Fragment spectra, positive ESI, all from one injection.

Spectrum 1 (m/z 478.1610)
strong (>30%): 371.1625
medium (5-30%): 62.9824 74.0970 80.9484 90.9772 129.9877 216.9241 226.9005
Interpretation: Fragments with one fitting formula: 74.0970 C4H12N+. Formula candidates: C25H24N3O7+ (score 0.10, explains 43%). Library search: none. Eluted at 13.6 min.

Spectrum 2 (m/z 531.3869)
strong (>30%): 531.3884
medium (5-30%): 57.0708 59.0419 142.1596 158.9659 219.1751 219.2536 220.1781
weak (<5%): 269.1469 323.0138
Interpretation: Fragments with one fitting formula: 142.1596 C9H20N+. No formula scored well. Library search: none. Eluted at 13.9 min.

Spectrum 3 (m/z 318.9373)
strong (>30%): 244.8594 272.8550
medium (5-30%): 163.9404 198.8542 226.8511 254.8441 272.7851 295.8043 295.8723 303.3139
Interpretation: Reads as inorganic or metal-containing ion. (p = 0.65). Eluted at 14.0 min.

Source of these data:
Source given for the study: environmental samples
Instrument: Q Exactive HF
Study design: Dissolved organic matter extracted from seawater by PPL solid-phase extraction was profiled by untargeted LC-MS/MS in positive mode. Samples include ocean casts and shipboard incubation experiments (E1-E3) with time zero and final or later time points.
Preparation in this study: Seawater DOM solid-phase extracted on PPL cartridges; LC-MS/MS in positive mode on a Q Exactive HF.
Sample: method: LC-MS/MS positive mode, Q Exactive HF; material: seawater dissolved organic matter; setting: incubation experiment E1; extract: PPL solid-phase extraction
Data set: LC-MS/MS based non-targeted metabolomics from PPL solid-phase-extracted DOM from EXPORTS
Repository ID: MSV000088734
